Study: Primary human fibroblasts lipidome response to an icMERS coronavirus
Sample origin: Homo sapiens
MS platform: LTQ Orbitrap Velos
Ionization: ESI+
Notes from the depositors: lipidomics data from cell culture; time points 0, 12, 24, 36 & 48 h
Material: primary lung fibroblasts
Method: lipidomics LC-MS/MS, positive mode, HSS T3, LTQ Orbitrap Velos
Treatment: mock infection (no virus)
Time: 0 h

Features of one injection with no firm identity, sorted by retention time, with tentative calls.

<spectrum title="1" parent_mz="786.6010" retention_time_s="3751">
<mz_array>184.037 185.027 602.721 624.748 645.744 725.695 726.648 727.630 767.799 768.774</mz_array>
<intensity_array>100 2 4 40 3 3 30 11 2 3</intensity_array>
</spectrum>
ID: Ion formula probably C44H85NO8P+. Class: Glycerophospholipids.
Assigned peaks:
  184.037 = C4H11NO5P+

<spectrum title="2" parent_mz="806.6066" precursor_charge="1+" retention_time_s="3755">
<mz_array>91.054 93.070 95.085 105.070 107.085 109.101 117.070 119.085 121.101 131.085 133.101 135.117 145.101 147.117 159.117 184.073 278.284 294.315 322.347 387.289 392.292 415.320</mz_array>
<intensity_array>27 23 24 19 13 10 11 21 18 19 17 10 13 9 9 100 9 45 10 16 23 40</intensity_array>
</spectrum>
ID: Ion formula probably C47H85NO7P+. Class: Glycerophospholipids.
Assigned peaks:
  91.054 = C7H7+
  93.070 = C7H9+
  95.085 = C7H11+
  105.070 = C8H9+
  107.085 = C8H11+
  109.101 = C8H13+
  117.070 = C9H9+
  119.085 = C9H11+
  121.101 = C9H13+
  131.085 = C10H11+
  133.101 = C10H13+
  135.117 = C10H15+
  145.101 = C11H13+
  147.117 = C11H15+
  159.117 = C12H15+
  184.073 = C5H15NO4P+
  278.284 = C19H36N+
  294.315 = C20H40N+
  322.347 = C22H44N+
  387.289 = C25H39O3+
  392.292 = C20H43NO4P+
  415.320 = C27H43O3+

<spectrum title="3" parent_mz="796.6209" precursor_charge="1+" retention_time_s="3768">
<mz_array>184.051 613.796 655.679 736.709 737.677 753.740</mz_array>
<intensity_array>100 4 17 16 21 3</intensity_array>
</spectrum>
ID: Ion formula probably C46H87NO7P+. A better scan would help confirm this.
Assigned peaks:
  184.051 = C12H8O2+•

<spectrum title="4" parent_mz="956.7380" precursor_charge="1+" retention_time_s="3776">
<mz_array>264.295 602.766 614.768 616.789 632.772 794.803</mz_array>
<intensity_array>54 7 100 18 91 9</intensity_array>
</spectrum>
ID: Ion formula C54H102NO12+; adduct and structure open. A better scan would help confirm this.

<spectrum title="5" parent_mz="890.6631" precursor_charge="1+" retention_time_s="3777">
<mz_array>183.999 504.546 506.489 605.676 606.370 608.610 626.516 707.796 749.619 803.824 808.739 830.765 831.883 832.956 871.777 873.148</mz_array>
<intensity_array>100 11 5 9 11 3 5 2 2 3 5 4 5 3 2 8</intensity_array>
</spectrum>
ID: Ion formula probably C52H93NO8P+. A better scan would help confirm this.

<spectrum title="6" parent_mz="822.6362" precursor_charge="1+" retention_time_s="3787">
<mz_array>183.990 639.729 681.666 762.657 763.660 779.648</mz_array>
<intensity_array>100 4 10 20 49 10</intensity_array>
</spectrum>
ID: Ion formula probably C48H89NO7P+.

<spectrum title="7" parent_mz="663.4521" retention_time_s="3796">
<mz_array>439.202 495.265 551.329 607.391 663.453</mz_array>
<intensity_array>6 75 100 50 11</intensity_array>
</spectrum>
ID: [M+H]+ of C42H63O4P, probably Tris(2,4-di-tert-butylphenyl)phosphate, CC(C)(C)c1ccc(OP(=O)(Oc2ccc(C(C)(C)C)cc2C(C)(C)C)Oc2ccc(C(C)(C)C)cc2C(C)(C)C)c(C(C)(C)C)c1.
Structure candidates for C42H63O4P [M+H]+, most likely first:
  80% Tris(2,4-di-tert-butylphenyl)phosphate, CC(C)(C)c1ccc(OP(=O)(Oc2ccc(C(C)(C)C)cc2C(C)(C)C)Oc2ccc(C(C)(C)C)cc2C(C)(C)C)c(C(C)(C)C)c1
  4% tris(3,5-ditert-butylphenyl) phosphate, CC(C)(C)c1cc(OP(=O)(Oc2cc(C(C)(C)C)cc(C(C)(C)C)c2)Oc2cc(C(C)(C)C)cc(C(C)(C)C)c2)cc(C(C)(C)C)c1
  16% not listed
Assigned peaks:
  439.202 = C26H32O4P+
  495.265 = C30H40O4P+
  551.329 = C34H48O4P+
  607.391 = C38H56O4P+
  663.453 = C42H64O4P+ precursor

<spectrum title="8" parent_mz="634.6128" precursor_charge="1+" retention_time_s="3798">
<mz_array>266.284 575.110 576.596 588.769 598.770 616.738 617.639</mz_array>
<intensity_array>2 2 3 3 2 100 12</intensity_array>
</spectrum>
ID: Reads as inorganic or metal-containing ion.

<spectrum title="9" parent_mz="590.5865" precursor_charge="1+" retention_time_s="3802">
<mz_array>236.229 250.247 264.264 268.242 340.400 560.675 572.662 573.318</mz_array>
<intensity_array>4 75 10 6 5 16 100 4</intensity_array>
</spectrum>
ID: Ion formula probably C39H76NO2+. Much of the strong signal is not assigned to this ion.

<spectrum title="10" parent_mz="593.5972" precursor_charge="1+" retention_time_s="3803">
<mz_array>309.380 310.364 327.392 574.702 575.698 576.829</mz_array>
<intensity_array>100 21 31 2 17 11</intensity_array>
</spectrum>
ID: Ion formula C38H77N2O2+; adduct and structure open. A better scan would help confirm this. Much of the strong signal is not assigned to this ion.

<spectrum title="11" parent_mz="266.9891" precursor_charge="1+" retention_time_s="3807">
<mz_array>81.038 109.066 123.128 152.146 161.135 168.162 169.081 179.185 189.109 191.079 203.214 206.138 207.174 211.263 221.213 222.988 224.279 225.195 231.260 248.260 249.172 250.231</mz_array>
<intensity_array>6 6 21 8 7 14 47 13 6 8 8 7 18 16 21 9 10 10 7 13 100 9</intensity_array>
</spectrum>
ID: Reads as inorganic or metal-containing ion. A better scan would help confirm this.

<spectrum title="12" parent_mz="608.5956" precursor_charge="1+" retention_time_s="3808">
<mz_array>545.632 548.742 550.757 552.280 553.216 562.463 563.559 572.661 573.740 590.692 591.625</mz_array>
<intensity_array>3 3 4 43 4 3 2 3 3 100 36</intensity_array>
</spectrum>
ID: Ion formula C39H78NO3+; adduct and structure open. A better scan would help confirm this. Much of the strong signal is not assigned to this ion.

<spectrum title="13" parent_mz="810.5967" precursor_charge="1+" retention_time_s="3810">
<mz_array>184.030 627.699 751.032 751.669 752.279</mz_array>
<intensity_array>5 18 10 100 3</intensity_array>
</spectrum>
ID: Ion formula probably C46H85NO8P+. A better scan would help confirm this. Much of the strong signal is not assigned to this ion.

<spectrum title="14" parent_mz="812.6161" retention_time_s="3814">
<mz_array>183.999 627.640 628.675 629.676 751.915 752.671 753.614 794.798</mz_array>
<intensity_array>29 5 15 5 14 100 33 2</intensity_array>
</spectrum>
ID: Ion formula C46H87NO8P+; adduct and structure open. Much of the strong signal is not assigned to this ion.

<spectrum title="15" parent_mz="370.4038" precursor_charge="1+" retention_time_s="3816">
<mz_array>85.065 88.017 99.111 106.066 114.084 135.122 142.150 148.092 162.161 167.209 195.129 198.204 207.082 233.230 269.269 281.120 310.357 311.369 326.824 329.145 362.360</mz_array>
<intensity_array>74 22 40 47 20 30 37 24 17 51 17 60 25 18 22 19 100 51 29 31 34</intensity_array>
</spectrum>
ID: Small ions: 106.066 C7H8N+, 85.065 C5H9O+.

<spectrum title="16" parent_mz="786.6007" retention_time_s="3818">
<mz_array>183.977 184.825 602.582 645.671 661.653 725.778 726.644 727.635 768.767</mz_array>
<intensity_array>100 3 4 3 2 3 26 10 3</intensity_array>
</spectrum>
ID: Ion formula probably C44H85NO8P+. Class: Glycerophospholipids.

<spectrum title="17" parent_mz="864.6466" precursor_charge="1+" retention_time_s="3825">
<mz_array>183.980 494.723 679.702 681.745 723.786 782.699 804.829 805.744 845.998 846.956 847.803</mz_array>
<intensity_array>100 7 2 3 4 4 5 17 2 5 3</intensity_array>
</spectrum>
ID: Ion formula probably C50H91NO8P+.

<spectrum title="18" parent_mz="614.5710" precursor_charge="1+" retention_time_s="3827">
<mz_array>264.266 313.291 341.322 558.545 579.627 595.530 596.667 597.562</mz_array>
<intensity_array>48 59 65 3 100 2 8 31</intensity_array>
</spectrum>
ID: Ion formula C37H76NO5+; adduct and structure open. A better scan would help confirm this. Much of the strong signal is not assigned to this ion.

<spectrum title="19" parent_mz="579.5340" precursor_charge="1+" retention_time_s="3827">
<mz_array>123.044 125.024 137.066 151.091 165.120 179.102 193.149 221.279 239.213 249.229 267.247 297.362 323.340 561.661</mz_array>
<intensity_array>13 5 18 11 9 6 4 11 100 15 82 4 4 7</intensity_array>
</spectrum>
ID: Ion formula C37H71O4+; adduct and structure open. A better scan would help confirm this.

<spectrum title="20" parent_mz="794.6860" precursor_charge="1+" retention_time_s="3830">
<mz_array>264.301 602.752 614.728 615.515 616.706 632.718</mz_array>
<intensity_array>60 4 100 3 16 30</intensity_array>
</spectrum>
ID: Ion formula C48H92NO7+; adduct and structure open. A better scan would help confirm this. Much of the strong signal is not assigned to this ion.

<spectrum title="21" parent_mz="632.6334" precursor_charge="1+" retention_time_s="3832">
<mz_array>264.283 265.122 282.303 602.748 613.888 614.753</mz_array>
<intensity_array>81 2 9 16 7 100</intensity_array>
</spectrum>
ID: Ion formula C42H82NO2+; adduct and structure open. A better scan would help confirm this. Much of the strong signal is not assigned to this ion.

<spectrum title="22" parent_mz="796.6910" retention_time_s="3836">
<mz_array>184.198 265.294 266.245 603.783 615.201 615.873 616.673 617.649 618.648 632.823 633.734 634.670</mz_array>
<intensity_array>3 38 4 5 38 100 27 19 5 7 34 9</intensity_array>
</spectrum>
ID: Ion formula probably C48H92NO7+. What was isolated is the M+2 isotope of that ion.
